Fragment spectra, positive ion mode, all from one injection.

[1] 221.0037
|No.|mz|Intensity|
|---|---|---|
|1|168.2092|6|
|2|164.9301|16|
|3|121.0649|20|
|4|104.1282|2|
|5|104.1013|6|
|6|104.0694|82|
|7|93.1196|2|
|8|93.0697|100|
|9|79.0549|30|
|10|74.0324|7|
Unassigned. Observed at 83 s.

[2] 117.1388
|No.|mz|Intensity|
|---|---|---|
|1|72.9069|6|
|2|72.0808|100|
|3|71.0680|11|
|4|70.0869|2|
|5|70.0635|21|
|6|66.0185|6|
[M+H]+ of C6H16N2; best candidate, uncertain: Tetramethylethylenediamine, CN(C)CCN(C)C. Likely class: Organonitrogen compounds. Confidence 0.62. Observed at 56 s.
Assigned peaks: 72.0808: C4H10N+ (loss of C2H7N)
Ranked candidates for C6H16N2 [M+H]+: 0.62 Tetramethylethylenediamine, CN(C)CCN(C)C; 0.09 N,N'-Diethylethylenediamine, CCNCCNCC; 0.29 none of these

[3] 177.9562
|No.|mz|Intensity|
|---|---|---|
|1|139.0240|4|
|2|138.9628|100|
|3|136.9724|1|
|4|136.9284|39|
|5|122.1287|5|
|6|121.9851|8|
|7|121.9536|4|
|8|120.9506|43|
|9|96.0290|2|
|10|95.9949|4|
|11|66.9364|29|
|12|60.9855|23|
Reads as inorganic or metal-containing ion. Confidence 0.65. Observed at 46 s.

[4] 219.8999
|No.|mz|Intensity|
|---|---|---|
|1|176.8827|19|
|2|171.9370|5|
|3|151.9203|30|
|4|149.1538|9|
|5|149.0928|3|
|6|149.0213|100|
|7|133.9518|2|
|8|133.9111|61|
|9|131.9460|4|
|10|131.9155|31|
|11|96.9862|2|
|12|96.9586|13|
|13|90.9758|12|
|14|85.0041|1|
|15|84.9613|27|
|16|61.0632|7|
Reads as inorganic or metal-containing ion. Confidence 0.65. Observed at 29 s.

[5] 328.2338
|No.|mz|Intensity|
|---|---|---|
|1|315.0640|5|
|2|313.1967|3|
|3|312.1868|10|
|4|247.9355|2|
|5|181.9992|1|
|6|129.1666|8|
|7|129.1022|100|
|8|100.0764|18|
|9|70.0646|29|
Small ions: 100.0764 C5H10NO+, 70.0646 C4H8N+. Often a marker: 70.0646 (proline immonium); isomers are possible. Observed at 75 s.

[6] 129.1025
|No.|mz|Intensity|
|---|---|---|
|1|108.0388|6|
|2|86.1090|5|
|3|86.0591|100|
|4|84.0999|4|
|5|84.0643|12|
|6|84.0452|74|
C6H13N2O+; most likely C6H12N2O as [M+H]+. No structure assigned. Confidence 0.88. Observed at 70 s.
Assigned peaks: 86.0591: C4H8NO+ (loss of C2H5N); 84.0452: C4H6NO+ (loss of C2H7N)
Ranked candidates for C6H12N2O [M+H]+: 0.05 1-(4,5-dihydro-1,3-oxazol-2-yl)propan-2-amine, CC(N)CC1=NCCO1; 0.05 N-[2-(aziridin-1-yl)ethyl]acetamide, CC(=O)NCCN1CC1; 0.90 none of these

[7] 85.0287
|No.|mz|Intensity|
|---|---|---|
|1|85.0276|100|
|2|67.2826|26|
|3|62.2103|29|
Best ion formula, uncertain: C4H5O2+. May be an in-source fragment. Observed at 86 s.

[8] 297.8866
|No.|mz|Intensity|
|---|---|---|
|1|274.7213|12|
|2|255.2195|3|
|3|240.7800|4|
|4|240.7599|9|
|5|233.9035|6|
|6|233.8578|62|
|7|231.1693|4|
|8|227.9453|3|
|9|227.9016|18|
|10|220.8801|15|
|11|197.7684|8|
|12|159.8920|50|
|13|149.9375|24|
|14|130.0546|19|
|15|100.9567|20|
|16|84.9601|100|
Reads as inorganic or metal-containing ion. Confidence 0.65. Observed at 35 s.

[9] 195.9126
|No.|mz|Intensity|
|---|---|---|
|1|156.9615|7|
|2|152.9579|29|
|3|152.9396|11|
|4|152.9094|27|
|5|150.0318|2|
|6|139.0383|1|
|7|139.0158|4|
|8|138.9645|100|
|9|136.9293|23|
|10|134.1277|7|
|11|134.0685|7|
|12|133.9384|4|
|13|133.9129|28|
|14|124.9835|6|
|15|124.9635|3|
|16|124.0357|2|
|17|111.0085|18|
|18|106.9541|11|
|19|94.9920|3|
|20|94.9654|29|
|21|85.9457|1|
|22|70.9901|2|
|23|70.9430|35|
Reads as inorganic or metal-containing ion. Confidence 0.65. Observed at 31 s.

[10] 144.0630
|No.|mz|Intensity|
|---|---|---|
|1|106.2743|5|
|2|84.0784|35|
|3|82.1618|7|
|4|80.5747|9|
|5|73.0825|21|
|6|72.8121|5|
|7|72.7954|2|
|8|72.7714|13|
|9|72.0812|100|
Best ion formula, uncertain: C4H11NNaO3+. Another ion of the same compound would help confirm this. Confidence 0.80. Observed at 64 s.

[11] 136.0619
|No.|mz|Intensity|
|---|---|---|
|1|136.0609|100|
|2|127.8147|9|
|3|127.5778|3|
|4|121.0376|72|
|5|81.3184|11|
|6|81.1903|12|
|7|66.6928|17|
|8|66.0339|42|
Best ion formula, uncertain: C5H6N5+. A better scan would help confirm this. Confidence 0.82. Observed at 83 s.

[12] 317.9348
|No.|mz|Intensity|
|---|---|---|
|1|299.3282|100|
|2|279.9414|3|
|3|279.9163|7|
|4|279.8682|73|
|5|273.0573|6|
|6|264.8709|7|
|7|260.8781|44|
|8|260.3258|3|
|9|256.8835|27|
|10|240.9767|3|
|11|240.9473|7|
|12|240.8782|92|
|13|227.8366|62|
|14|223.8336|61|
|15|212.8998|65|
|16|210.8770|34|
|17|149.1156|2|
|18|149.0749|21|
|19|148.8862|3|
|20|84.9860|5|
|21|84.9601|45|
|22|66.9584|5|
Reads as inorganic or metal-containing ion. Confidence 0.65. Observed at 27 s.

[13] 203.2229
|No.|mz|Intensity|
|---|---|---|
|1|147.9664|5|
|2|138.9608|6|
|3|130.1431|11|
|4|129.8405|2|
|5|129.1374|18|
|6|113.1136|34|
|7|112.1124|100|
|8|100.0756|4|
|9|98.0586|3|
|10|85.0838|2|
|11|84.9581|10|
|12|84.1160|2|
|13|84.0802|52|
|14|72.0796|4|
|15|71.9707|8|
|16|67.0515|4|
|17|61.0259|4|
Composition C10H27N4+; not identified further. A better scan would help confirm this. Much of the strong signal is not assigned to this ion. Observed at 45 s.

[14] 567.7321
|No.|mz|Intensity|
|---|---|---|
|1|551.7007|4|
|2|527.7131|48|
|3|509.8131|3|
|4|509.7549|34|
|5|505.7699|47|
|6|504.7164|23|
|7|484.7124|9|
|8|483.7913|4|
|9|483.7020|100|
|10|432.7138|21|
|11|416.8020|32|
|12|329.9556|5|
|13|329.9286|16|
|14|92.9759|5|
Reads as inorganic or metal-containing ion. Confidence 0.65. Observed at 31 s.

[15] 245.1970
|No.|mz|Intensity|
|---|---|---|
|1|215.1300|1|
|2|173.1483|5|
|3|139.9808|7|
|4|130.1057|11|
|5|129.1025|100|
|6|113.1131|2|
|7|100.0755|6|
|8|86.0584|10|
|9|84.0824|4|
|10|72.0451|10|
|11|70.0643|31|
Small ions: 129.1025 C6H13N2O+, 72.0451 C3H6NO+, 70.0643 C4H8N+. Often a marker: 70.0643 (proline immonium); isomers are possible. Formula candidates: C11H25N4O2+ (score 0.34, explains 66%). Observed at 56 s.

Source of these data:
Species: Homo sapiens
Mass spectrometer: 6540 Q-TOF LC/MS
Time: 16 h
Material: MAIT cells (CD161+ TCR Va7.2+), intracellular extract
Treatment: unstimulated control
Study: Metabolomics Workbench ST001653 - GNPS Mucosal-Associated-Invariant-T (MAIT) cells stimulated with IL-12/IL-12, anti-CD3/CD28 or both for 16 hours
Keywords: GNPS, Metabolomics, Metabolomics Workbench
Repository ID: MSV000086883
